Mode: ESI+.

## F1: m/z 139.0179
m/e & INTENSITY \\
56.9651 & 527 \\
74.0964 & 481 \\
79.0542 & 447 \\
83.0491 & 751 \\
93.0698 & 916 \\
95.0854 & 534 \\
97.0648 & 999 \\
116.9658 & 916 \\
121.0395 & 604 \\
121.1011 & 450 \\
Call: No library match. No confident formula. RT = 214 s

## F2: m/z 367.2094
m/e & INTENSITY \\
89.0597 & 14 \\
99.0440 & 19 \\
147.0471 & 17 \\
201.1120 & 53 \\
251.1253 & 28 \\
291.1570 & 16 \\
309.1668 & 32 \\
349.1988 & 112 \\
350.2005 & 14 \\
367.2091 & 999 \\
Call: Tentatively the lipid FA 18:2;O4 (C18H32O6, [M+Na]+). Estimated probability 0.55. RT = 220 s.
Peak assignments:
m/z 367.2091 C18H32NaO6+ precursor
m/z 349.1988 C18H30NaO5+ (loss of H2O)
m/z 309.1668 C15H26NaO5+ (loss of C3H6O)
m/z 291.1570 C15H24NaO4+ (loss of C3H8O2)
m/z 251.1253 C12H20NaO4+
m/z 201.1120 C10H17O4+
m/z 99.0440 C5H7O2+
m/z 89.0597 C4H9O2+

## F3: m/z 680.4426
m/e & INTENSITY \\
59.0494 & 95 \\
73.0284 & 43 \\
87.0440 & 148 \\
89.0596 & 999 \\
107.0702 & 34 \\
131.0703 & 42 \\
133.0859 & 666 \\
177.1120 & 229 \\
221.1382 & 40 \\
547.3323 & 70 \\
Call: Likely formula C30H62O15 ([M+NH4]+, ion C30H66NO15+). Class: Organooxygen compounds. Estimated probability 0.86. RT = 223 s.
Peak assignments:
m/z 547.3323 C24H51O13+
m/z 177.1120 C8H17O4+
m/z 133.0859 C6H13O3+
m/z 131.0703 C6H11O3+
m/z 89.0596 C4H9O2+
m/z 87.0440 C4H7O2+
m/z 73.0284 C3H5O2+
m/z 59.0494 C3H7O+
Structure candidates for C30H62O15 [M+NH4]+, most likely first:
CCOCCOCCOCCOCCOCCOCCOCCOCCOCCOCCOCCOCCOCCOCCO, p=0.43
OCCOCCOCCOCCOCCOCCOCCCCOCCOCCOCCOCCOCCOCCOCCO, p=0.17
not listed, p=0.40

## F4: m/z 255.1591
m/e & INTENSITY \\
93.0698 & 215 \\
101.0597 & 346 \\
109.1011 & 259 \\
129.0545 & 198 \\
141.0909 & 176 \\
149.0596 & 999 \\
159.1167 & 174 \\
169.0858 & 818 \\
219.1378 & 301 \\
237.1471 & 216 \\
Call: Likely formula C14H22O4 ([M+H]+, ion C14H23O4+). Estimated probability 0.90. RT = 230 s.
Peak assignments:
m/z 219.1378 C14H19O2+ (loss of 2 H2O)
m/z 169.0858 C9H13O3+ (loss of C5H10O)
m/z 159.1167 C12H15+ (loss of C2H8O4)
m/z 141.0909 C8H13O2+
m/z 129.0545 C6H9O3+
m/z 109.1011 C8H13+
m/z 101.0597 C5H9O2+
m/z 93.0698 C7H9+

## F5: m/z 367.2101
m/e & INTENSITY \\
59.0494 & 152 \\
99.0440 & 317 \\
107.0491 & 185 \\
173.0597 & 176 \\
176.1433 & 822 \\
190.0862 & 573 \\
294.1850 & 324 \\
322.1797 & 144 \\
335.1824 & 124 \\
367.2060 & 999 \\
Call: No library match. No confident formula. Low-mass fragments fit 107.0491 C7H7O+, 99.0440 C5H7O2+, 59.0494 C3H7O+. RT = 242 s

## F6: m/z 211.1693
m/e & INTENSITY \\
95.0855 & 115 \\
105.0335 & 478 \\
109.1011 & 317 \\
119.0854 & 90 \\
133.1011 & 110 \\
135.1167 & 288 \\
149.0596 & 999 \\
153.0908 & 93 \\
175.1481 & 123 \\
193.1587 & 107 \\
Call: Likely formula C13H22O2 ([M+H]+, ion C13H23O2+). RT = 243 s

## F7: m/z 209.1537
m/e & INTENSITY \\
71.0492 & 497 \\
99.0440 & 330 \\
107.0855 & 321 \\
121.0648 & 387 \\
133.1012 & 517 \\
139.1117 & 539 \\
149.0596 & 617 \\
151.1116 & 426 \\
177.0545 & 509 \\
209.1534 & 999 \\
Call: Likely formula C13H20O2 ([M+H]+, ion C13H21O2+). Estimated probability 1.00. RT = 244 s.
Peak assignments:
m/z 209.1534 C13H21O2+ precursor
m/z 151.1116 C10H15O+ (loss of C3H6O)
m/z 139.1117 C9H15O+ (loss of C4H6O)
m/z 133.1012 C10H13+ (loss of C3H8O2)
m/z 121.0648 C8H9O+ (loss of C5H12O)
m/z 107.0855 C8H11+
m/z 99.0440 C5H7O2+
m/z 71.0492 C4H7O+
Structure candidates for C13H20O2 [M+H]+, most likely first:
CC(=O)C=CC12OC1(C)CCCC2(C)C, p=0.17
CC(=O)C=CC1C(C)=CC(O)CC1(C)C, p=0.08
CC(=O)C=CC1C(C)=CCC(O)C1(C)C, p=0.05
not listed, p=0.70

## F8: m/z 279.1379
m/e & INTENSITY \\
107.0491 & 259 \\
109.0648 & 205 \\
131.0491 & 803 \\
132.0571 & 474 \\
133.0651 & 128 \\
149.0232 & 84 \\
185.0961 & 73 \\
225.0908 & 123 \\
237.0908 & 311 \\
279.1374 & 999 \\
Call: Tentative composition C19H19O2+. Estimated probability 0.68. RT = 246 s.
Peak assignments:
m/z 279.1374 C19H19O2+ precursor
m/z 237.0908 C16H13O2+ (loss of C3H6)
m/z 225.0908 C15H13O2+ (loss of C4H6)
m/z 185.0961 C13H13O+ (loss of C6H6O)
m/z 133.0651 C9H9O+
m/z 132.0571 C9H8O+•
m/z 131.0491 C9H7O+
m/z 109.0648 C7H9O+
m/z 107.0491 C7H7O+

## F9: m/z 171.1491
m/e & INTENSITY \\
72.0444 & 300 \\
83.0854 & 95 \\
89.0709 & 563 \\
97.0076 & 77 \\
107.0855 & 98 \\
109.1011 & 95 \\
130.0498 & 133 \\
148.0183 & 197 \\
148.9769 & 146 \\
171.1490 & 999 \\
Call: [M+H]+ of C9H18N2O; a weak lead is 3-Cyclohexyl-1,1-dimethylurea, CN(C)C(=O)NC1CCCCC1 or something close to it. Estimated probability 0.55. RT = 252 s.
Peak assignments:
m/z 171.1490 C9H19N2O+ precursor
m/z 109.1011 C8H13+ (loss of CH6N2O)
m/z 107.0855 C8H11+ (loss of CH8N2O)
m/z 89.0709 C3H9N2O+ (loss of C6H10)
m/z 83.0854 C6H11+ (loss of C3H8N2O)
m/z 72.0444 C3H6NO+ (loss of C6H13N)
Structure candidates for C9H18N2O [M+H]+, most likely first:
3-Cyclohexyl-1,1-dimethylurea, CN(C)C(=O)NC1CCCCC1, p=0.47
not listed, p=0.53

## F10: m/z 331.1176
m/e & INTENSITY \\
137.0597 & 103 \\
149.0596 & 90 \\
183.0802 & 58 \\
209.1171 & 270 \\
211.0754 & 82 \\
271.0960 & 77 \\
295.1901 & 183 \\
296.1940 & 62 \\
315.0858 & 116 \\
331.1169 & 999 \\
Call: Likely formula C18H18O6 ([M+H]+, ion C18H19O6+). Estimated probability 0.85. RT = 253 s.
Peak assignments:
m/z 331.1169 C18H19O6+ precursor
m/z 315.0858 C17H15O6+ (loss of CH4)
m/z 271.0960 C16H15O4+ (loss of C2H4O2)
m/z 211.0754 C14H11O2+
m/z 183.0802 C13H11O+
m/z 149.0596 C9H9O2+
m/z 137.0597 C8H9O2+

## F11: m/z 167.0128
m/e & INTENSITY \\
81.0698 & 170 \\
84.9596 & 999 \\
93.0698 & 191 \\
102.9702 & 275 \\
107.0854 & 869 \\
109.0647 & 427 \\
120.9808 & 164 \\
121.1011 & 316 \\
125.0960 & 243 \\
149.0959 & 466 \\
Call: Reads as calcium adduct ion (CaC5H7N2O2+). Estimated probability 0.54. RT = 255 s

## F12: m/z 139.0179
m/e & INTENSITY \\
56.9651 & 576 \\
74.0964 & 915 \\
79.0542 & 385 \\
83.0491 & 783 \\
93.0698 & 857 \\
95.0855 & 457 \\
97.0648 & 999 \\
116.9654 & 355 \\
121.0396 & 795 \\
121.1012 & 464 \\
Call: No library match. No confident formula. RT = 256 s

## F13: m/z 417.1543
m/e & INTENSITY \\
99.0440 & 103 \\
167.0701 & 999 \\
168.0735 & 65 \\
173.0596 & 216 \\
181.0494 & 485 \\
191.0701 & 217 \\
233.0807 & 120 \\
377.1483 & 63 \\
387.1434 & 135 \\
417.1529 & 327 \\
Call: Tentatively Ciwujiatone, COc1cc(C(=O)C2COC(c3cc(OC)c(O)c(OC)c3)C2CO)cc(OC)c1O (C22H26O9, [M+H-H2O]+). Class: Furanoid lignans. Estimated probability 0.57. RT = 257 s.
Peak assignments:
m/z 417.1529 C22H25O8+ precursor
m/z 387.1434 C21H23O7+ (loss of CH2O)
m/z 233.0807 C13H13O4+
m/z 191.0701 C11H11O3+
m/z 181.0494 C9H9O4+
m/z 173.0596 C11H9O2+
m/z 167.0701 C9H11O3+
m/z 99.0440 C5H7O2+
Structure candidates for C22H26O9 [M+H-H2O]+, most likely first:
Ciwujiatone, COc1cc(C(=O)C2COC(c3cc(OC)c(O)c(OC)c3)C2CO)cc(OC)c1O, p=0.57
COc1cc(C2OCC3C2COC3(O)c2cc(OC)c(O)c(OC)c2)cc(OC)c1O (in silico), p=0.03
not listed, p=0.40

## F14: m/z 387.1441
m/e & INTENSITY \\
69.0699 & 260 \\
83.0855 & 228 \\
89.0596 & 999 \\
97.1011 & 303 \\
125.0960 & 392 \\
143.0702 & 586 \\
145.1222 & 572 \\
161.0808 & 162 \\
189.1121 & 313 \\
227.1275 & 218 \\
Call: Likely formula C21H22O7 ([M+H]+, ion C21H23O7+). Estimated probability 0.80. RT = 261 s.
Peak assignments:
m/z 189.1121 C9H17O4+
m/z 161.0808 C7H13O4+
m/z 143.0702 C7H11O3+
m/z 125.0960 C8H13O+
m/z 97.1011 C7H13+
m/z 89.0596 C4H9O2+
m/z 83.0855 C6H11+
m/z 69.0699 C5H9+

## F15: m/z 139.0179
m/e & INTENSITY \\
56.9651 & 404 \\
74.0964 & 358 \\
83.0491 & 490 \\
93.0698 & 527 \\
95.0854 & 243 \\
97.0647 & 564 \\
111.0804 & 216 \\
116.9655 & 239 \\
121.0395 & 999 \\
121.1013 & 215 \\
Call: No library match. No confident formula. RT = 267 s

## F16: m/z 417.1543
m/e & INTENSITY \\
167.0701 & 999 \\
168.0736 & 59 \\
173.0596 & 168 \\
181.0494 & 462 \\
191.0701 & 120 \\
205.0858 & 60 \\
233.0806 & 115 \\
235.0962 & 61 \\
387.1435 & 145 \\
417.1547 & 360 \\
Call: Tentatively Ciwujiatone, COc1cc(C(=O)C2COC(c3cc(OC)c(O)c(OC)c3)C2CO)cc(OC)c1O (C22H26O9, [M+H-H2O]+). Class: Furanoid lignans. Estimated probability 0.57. RT = 279 s.
Peak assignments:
m/z 417.1547 C22H25O8+ precursor
m/z 387.1435 C21H23O7+ (loss of CH2O)
m/z 235.0962 C13H15O4+
m/z 233.0806 C13H13O4+
m/z 205.0858 C12H13O3+
m/z 191.0701 C11H11O3+
m/z 181.0494 C9H9O4+
m/z 173.0596 C11H9O2+
m/z 167.0701 C9H11O3+
Structure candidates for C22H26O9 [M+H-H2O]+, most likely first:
Ciwujiatone, COc1cc(C(=O)C2COC(c3cc(OC)c(O)c(OC)c3)C2CO)cc(OC)c1O, p=0.57
COc1cc(C2OCC3C2COC3(O)c2cc(OC)c(O)c(OC)c2)cc(OC)c1O (in silico), p=0.03
not listed, p=0.40

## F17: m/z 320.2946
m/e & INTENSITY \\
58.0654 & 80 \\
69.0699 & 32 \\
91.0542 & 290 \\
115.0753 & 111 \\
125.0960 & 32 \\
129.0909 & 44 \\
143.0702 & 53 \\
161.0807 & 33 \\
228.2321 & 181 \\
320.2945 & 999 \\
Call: Likely formula C21H38NO ([M]+, ion C21H38NO+). Class: Benzene and substituted derivatives. Estimated probability 0.88. RT = 279 s.
Peak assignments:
m/z 320.2945 C21H38NO+ precursor
m/z 228.2321 C14H30NO+ (loss of C7H8)
m/z 125.0960 C8H13O+
m/z 91.0542 C7H7+
m/z 69.0699 C5H9+
m/z 58.0654 C3H8N+
Structure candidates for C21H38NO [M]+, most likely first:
benzyl-(12-hydroxydodecyl)-dimethylazanium, C[N+](C)(CCCCCCCCCCCCO)Cc1ccccc1, p=0.30
benzyl-(2-hydroxydodecyl)-dimethylazanium, CCCCCCCCCCC(O)C[N+](C)(C)Cc1ccccc1, p=0.11
not listed, p=0.59

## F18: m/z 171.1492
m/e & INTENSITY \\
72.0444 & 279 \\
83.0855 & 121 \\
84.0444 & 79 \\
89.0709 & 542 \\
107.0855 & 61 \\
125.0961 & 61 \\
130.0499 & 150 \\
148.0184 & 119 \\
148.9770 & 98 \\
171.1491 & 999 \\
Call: Likely formula C9H18N2O ([M+H]+, ion C9H19N2O+). Estimated probability 0.89. RT = 280 s.
Peak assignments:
m/z 171.1491 C9H19N2O+ precursor
m/z 125.0961 C8H13O+ (loss of CH6N2)
m/z 107.0855 C8H11+ (loss of CH8N2O)
m/z 89.0709 C3H9N2O+ (loss of C6H10)
m/z 84.0444 C4H6NO+ (loss of C5H13N)
m/z 83.0855 C6H11+ (loss of C3H8N2O)
m/z 72.0444 C3H6NO+ (loss of C6H13N)
Structure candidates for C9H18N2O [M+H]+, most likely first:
3-Cyclohexyl-1,1-dimethylurea, CN(C)C(=O)NC1CCCCC1, p=0.14
not listed, p=0.86

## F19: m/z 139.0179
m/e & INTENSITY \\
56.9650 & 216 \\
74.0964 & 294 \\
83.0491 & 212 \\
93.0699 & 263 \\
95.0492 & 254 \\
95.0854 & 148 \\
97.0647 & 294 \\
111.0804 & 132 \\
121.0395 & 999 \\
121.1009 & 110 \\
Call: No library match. No confident formula. RT = 281 s

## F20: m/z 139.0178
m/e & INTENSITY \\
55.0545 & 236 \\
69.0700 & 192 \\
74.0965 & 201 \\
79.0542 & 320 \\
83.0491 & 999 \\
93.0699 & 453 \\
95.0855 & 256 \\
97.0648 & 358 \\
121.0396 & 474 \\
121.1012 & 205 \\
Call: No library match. No confident formula. Low-mass fragments fit 55.0545 C4H7+. RT = 293 s

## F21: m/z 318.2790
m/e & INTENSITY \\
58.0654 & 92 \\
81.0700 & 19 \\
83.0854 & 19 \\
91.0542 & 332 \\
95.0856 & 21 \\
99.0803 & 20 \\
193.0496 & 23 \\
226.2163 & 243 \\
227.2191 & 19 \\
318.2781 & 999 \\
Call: Likely formula C21H36NO ([M]+, ion C21H36NO+). Class: Benzene and substituted derivatives. Estimated probability 0.88. RT = 300 s.
Peak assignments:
m/z 318.2781 C21H36NO+ precursor
m/z 226.2163 C14H28NO+ (loss of C7H8)
m/z 99.0803 C6H11O+
m/z 95.0856 C7H11+
m/z 91.0542 C7H7+
m/z 83.0854 C6H11+
m/z 81.0700 C6H9+
m/z 58.0654 C3H8N+
Structure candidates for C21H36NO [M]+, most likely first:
CC(=O)CCCCCCCCCC[N+](C)(C)Cc1ccccc1 (in silico), p=0.23
not listed, p=0.77

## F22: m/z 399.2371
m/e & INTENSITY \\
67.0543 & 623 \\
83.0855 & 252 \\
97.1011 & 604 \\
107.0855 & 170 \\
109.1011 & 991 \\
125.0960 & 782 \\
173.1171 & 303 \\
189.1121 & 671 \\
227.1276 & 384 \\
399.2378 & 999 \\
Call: Likely formula C21H34O7 ([M+H]+, ion C21H35O7+). Estimated probability 0.72. RT = 303 s.
Peak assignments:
m/z 399.2378 C21H35O7+ precursor
m/z 227.1276 C12H19O4+
m/z 189.1121 C9H17O4+
m/z 173.1171 C9H17O3+
m/z 125.0960 C8H13O+
m/z 109.1011 C8H13+
m/z 107.0855 C8H11+
m/z 97.1011 C7H13+
m/z 83.0855 C6H11+
m/z 67.0543 C5H7+

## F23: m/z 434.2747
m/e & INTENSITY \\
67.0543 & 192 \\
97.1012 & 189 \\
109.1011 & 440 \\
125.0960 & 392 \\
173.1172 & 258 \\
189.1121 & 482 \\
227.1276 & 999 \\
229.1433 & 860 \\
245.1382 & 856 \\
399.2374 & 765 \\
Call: Likely formula C21H36O8 ([M+NH4]+, ion C21H40NO8+). Estimated probability 0.99. RT = 303 s.
Peak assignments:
m/z 399.2374 C21H35O7+ (loss of H2O + NH3)
m/z 245.1382 C12H21O5+
m/z 229.1433 C12H21O4+
m/z 227.1276 C12H19O4+
m/z 189.1121 C9H17O4+
m/z 173.1172 C9H17O3+
m/z 125.0960 C8H13O+
m/z 109.1011 C8H13+
m/z 97.1012 C7H13+
m/z 67.0543 C5H7+

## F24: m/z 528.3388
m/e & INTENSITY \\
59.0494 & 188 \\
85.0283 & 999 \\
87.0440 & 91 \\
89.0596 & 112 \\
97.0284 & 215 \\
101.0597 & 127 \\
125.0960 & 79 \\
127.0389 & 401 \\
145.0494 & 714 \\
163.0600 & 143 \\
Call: [M+NH4]+ of C24H46O11; a weak lead is CCCCCCCCCCCCOC1OC(CO)C(OC2OC(CO)C(O)C(O)C2O)C(O)C1O or something close to it. Estimated probability 0.57. RT = 319 s.
Peak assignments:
m/z 163.0600 C6H11O5+
m/z 145.0494 C6H9O4+
m/z 127.0389 C6H7O3+
m/z 125.0960 C8H13O+
m/z 101.0597 C5H9O2+
m/z 97.0284 C5H5O2+
m/z 89.0596 C4H9O2+
m/z 87.0440 C4H7O2+
m/z 85.0283 C4H5O2+
m/z 59.0494 C3H7O+
Structure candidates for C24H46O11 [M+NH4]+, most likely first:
CCCCCCCCCCCCOC1OC(COC2OC(CO)C(O)C(O)C2O)C(O)C(O)C1O, p=0.06
CCCCCCCCCCCCOC1OC(CO)C(OC2OC(CO)C(O)C(O)C2O)C(O)C1O, p=0.04
not listed, p=0.90

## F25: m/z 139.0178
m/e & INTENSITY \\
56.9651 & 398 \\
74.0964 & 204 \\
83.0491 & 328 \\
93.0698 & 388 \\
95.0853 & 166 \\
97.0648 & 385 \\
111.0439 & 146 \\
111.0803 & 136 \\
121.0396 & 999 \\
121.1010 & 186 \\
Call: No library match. No confident formula. RT = 321 s

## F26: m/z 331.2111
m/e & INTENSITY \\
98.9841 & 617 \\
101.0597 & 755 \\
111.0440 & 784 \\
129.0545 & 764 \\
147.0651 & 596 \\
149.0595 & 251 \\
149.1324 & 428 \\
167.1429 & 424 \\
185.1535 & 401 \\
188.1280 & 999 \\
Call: Likely formula C17H30O6 ([M+H]+, ion C17H31O6+). Estimated probability 0.98. RT = 325 s.
Peak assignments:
m/z 185.1535 C11H21O2+
m/z 167.1429 C11H19O+
m/z 149.1324 C11H17+
m/z 149.0595 C9H9O2+
m/z 147.0651 C6H11O4+
m/z 129.0545 C6H9O3+
m/z 111.0440 C6H7O2+
m/z 101.0597 C5H9O2+
Structure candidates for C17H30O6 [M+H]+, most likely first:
O=C(O)CCCCCCCCCCOC(=O)CCCCC(=O)O (in silico), p=0.08
CCCCCCCCC(CC(=O)O)OC(=O)CCCCC(=O)O (in silico), p=0.03
not listed, p=0.89

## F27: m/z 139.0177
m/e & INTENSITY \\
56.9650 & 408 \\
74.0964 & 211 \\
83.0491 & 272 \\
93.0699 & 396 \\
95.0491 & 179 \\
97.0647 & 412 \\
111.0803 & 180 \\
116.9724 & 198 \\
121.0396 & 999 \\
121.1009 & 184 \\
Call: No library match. No confident formula. RT = 339 s

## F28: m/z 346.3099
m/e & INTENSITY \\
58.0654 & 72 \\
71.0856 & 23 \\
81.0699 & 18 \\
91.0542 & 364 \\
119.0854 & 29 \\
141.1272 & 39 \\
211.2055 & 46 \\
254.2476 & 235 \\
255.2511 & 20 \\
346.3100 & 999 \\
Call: [M]+ of C23H40NO; a weak lead is CC(=O)CCCCCCCCCCCC[N+](C)(C)Cc1ccccc1 or something close to it. Class: Benzene and substituted derivatives. Estimated probability 0.69. RT = 349 s.
Peak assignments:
m/z 346.3100 C23H40NO+ precursor
m/z 254.2476 C16H32NO+ (loss of C7H8)
m/z 211.2055 C14H27O+
m/z 141.1272 C9H17O+
m/z 119.0854 C9H11+
m/z 91.0542 C7H7+
m/z 81.0699 C6H9+
m/z 71.0856 C5H11+
m/z 58.0654 C3H8N+
Structure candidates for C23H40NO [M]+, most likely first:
CC(=O)CCCCCCCCCCCC[N+](C)(C)Cc1ccccc1, p=0.69
not listed, p=0.31

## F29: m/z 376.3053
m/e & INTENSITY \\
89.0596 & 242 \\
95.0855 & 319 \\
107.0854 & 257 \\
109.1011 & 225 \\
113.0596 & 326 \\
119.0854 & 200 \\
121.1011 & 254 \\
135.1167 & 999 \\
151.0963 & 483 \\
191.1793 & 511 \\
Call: Likely formula C20H38O5 ([M+NH4]+, ion C20H42NO5+). Estimated probability 0.87. RT = 355 s.
Peak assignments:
m/z 191.1793 C14H23+
m/z 151.0963 C6H15O4+
m/z 135.1167 C10H15+
m/z 121.1011 C9H13+
m/z 119.0854 C9H11+
m/z 113.0596 C6H9O2+
m/z 109.1011 C8H13+
m/z 107.0854 C8H11+
m/z 95.0855 C7H11+

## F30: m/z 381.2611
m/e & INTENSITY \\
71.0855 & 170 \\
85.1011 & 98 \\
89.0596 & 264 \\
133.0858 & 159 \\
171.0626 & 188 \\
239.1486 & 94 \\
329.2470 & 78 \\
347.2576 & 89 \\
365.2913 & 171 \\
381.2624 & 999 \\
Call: Likely formula C20H38O5 ([M+Na]+, ion C20H38NaO5+). A better scan would help confirm this. Estimated probability 0.75. RT = 356 s.
Peak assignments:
m/z 381.2624 C20H38NaO5+ precursor
m/z 171.0626 C6H12NaO4+
m/z 85.1011 C6H13+
m/z 71.0855 C5H11+

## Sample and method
Source given for the study: built environment
Mass spectrometer: Q Exactive
Extract: 50% ethanol
Surface location: microwave handle
Material: metal surface swab
Method: C18 positive ESI Q Exactive Plus
Setting: office building
Title: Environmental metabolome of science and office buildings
